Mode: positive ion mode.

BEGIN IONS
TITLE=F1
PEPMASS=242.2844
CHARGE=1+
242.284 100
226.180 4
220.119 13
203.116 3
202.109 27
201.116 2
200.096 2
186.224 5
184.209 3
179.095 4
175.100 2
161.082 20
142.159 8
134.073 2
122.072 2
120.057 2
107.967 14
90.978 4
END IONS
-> Tentative composition C16H36N+. Elutes at 7.4 min.

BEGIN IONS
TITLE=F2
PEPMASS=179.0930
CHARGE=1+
179.093 23 C8H11N4O+ (precursor)
162.102 14
161.082 8 C8H9N4+
139.098 16
139.062 11 C5H7N4O+
138.102 33
137.106 9
137.082 100 C6H9N4+
136.087 28 C7H10N3+
123.092 8 C7H11N2+
122.072 13 C6H8N3+
116.972 15
112.087 18 C5H10N3+
111.092 12 C6H11N2+
110.072 22 C5H8N3+
97.076 19 C5H9N2+
96.056 11 C4H6N3+
95.061 28 C5H7N2+
END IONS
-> Likely formula C8H10N4O ([M+H]+, ion C8H11N4O+). Confidence 0.83. Elutes at 7.4 min.

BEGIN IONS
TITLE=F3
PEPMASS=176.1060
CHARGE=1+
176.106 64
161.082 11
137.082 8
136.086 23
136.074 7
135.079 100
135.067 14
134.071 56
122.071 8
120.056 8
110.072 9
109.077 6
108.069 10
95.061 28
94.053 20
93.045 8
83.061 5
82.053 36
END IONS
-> Tentative composition C11H14NO+. A better scan would help confirm this. Elutes at 7.4 min.

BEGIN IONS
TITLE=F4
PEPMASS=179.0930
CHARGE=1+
179.093 24 C8H11N4O+ (precursor)
162.102 10
139.098 12
139.061 8 C5H7N4O+
138.102 24
137.106 8
137.082 100 C6H9N4+
136.087 20 C7H10N3+
122.072 12 C6H8N3+
119.049 8
116.972 13
112.087 15 C5H10N3+
111.092 9 C6H11N2+
110.072 18 C5H8N3+
109.076 8 C6H9N2+
97.076 16 C5H9N2+
96.056 9 C4H6N3+
95.061 25 C5H7N2+
END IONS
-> Likely formula C8H10N4O ([M+H]+, ion C8H11N4O+). Confidence 0.83. Elutes at 7.3 min.

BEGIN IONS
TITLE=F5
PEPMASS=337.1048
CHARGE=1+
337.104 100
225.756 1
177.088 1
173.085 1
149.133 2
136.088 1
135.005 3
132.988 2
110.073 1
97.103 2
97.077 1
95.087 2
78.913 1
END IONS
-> Tentative composition C18H18NaO5+. Elutes at 7.5 min.

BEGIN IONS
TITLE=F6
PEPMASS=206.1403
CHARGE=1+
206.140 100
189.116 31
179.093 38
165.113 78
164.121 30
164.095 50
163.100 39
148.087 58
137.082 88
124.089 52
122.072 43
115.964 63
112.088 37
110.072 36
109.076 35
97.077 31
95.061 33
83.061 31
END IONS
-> Tentative composition C10H16N5+. Elutes at 7.5 min.

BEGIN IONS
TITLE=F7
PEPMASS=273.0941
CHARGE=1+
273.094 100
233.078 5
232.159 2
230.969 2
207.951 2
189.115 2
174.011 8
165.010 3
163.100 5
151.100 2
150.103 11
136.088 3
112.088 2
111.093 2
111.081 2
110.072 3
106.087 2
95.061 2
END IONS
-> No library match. Formula: undetermined. Low-mass fragments fit 150.103 C8H12N3+, 111.081 C7H11O+. Elutes at 7.4 min.

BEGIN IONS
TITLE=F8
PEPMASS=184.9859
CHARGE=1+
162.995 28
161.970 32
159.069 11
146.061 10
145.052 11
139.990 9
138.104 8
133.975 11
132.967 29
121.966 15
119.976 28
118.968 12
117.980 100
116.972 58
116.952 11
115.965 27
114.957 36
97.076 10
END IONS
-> Likely inorganic or metal-containing ion. Confidence 0.80. Elutes at 7.5 min.

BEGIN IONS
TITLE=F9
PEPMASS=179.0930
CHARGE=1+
179.093 26 C8H11N4O+ (precursor)
162.102 15
139.098 20
139.061 11 C5H7N4O+
138.102 34
137.106 10
137.082 100 C6H9N4+
136.087 32 C7H10N3+
122.071 14 C6H8N3+
121.076 8 C7H9N2+
116.972 13
112.087 19 C5H10N3+
111.092 13 C6H11N2+
110.072 27 C5H8N3+
109.076 8 C6H9N2+
97.076 19 C5H9N2+
96.056 9 C4H6N3+
95.061 27 C5H7N2+
END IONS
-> Tentative composition C8H11N4O+. Confidence 0.88. Elutes at 7.5 min.

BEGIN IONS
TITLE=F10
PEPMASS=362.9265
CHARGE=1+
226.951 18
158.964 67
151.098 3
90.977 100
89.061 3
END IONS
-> Likely salt cluster ion: C5H5O10Na6+. Confidence 0.94. Elutes at 7.6 min.

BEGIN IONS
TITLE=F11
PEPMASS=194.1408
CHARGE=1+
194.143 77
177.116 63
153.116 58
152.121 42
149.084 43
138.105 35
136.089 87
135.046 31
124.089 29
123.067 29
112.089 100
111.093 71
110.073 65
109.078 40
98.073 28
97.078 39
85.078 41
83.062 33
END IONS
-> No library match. Formula: undetermined. Elutes at 7.5 min.

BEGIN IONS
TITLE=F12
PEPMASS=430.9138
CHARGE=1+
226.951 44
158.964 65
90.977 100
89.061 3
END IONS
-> Likely salt cluster ion: C6H6O12Na7+. Confidence 0.84. Elutes at 7.5 min.

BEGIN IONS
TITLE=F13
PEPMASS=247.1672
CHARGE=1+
247.168 18 C12H19N6+ (precursor)
220.119 21
207.091 9
202.111 10
179.093 61
165.079 8
163.100 10
161.082 81 C8H9N4+
138.104 9
137.084 46
125.092 8
124.087 100 C6H10N3+
122.073 8
112.088 9
110.073 9
109.078 8
95.062 8
91.056 9
END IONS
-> Tentative composition C12H19N6+. This ion alone may not settle the call. Confidence 0.56. Elutes at 7.4 min.

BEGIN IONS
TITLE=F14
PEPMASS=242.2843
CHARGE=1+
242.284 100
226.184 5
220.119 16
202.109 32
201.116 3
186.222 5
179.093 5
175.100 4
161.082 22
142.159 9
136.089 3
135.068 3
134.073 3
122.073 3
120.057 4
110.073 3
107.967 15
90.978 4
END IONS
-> Tentative composition C16H36N+. Elutes at 7.6 min.

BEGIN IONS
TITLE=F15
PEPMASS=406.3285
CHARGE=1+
406.330 100 C23H45NNaO3+ (precursor)
400.705 5
367.196 5
361.332 19
360.324 70 C22H43NNaO+
264.718 4
259.011 5
195.124 7
184.891 5
175.099 5
135.005 23
126.069 4
86.051 4
76.062 5
END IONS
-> Likely formula C23H45NO3 ([M+Na]+, ion C23H45NNaO3+). A better scan would help confirm this. Confidence 0.71. Elutes at 7.4 min.
Ranked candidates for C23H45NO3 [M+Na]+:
Serinolamide A, CCCCCCCCCCCCCC=CCCC(=O)N(C)C(CO)COC, p=26%
11-(dodecanoylamino)undecanoic acid, CCCCCCCCCCCC(=O)NCCCCCCCCCCC(=O)O, p=3%
other, p=71%

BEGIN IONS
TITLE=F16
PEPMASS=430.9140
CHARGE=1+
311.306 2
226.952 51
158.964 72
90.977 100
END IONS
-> Likely salt cluster ion: C6H6O12Na7+. Confidence 0.84. Elutes at 7.4 min.

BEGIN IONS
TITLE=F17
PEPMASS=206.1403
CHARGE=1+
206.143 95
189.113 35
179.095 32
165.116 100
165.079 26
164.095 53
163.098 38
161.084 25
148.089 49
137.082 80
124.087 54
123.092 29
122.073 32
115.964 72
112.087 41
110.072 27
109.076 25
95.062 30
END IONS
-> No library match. Formula: undetermined. Neutral losses: NH3 to 189.113. Low-mass fragments fit 137.082 C6H9N4+, 123.092 C7H11N2+, 109.076 C6H9N2+. Elutes at 7.4 min.

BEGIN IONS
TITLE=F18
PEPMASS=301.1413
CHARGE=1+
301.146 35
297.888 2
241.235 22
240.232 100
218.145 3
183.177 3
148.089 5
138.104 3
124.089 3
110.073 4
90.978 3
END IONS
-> Composition C16H22NaO4+; not identified further. This ion alone may not settle the call. Much of the strong signal is not assigned to this ion. Elutes at 7.6 min.

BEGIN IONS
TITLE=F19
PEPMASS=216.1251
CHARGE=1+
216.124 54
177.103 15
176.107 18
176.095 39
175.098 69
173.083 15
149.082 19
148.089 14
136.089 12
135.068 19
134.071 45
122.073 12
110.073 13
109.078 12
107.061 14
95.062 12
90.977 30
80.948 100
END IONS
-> Composition C11H14N5+; not identified further. A better scan would help confirm this. Much of the strong signal is not assigned to this ion. Elutes at 7.4 min.

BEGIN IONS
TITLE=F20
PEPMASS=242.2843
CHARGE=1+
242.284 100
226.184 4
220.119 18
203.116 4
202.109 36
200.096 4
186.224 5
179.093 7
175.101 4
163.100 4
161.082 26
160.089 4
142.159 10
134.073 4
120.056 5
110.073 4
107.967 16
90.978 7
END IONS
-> Tentative composition C16H36N+. Elutes at 7.5 min.

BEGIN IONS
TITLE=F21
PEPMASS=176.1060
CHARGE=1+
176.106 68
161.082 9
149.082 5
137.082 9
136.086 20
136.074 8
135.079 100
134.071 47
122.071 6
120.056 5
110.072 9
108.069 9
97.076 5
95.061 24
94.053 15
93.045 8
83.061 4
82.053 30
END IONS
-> Tentative composition C11H14NO+. A better scan would help confirm this. Elutes at 7.5 min.

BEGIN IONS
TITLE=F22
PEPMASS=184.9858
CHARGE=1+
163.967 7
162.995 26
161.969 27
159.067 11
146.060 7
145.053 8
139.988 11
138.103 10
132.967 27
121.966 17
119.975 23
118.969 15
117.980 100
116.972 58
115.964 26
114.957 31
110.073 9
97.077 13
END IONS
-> Likely inorganic or metal-containing ion. Confidence 0.80. Elutes at 7.4 min.

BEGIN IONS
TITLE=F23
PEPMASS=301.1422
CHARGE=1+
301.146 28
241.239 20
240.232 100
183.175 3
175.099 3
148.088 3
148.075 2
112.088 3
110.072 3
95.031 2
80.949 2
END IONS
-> Tentative composition C16H22NaO4+. This ion alone may not settle the call. Much of the strong signal is not assigned to this ion. Elutes at 7.4 min.

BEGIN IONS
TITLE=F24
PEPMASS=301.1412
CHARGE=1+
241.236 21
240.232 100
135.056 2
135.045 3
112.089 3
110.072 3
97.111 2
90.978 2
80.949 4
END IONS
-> Composition C16H22NaO4+; not identified further. This ion alone may not settle the call. Much of the strong signal is not assigned to this ion. Elutes at 7.5 min.

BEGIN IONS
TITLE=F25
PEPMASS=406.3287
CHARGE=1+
406.329 100 C23H45NNaO3+ (precursor)
361.334 23
360.324 79 C22H43NNaO+
209.120 4
190.108 4
184.891 6
135.004 14
112.922 4
112.089 5
89.061 8
87.093 7
85.077 5
END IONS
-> Likely formula C23H45NO3 ([M+Na]+, ion C23H45NNaO3+). A better scan would help confirm this. Confidence 0.71. Elutes at 7.3 min.
Ranked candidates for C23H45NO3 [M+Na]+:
Serinolamide A, CCCCCCCCCCCCCC=CCCC(=O)N(C)C(CO)COC, p=11%
11-(dodecanoylamino)undecanoic acid, CCCCCCCCCCCC(=O)NCCCCCCCCCCC(=O)O, p=3%
other, p=86%

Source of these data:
Listed for the study as a whole: Homo sapiens, environmental samples
MS platform: Orbitrap (Q-Exactive)
Study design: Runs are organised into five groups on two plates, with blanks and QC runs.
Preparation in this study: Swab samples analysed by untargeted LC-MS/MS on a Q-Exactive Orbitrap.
Material: swab
Accession: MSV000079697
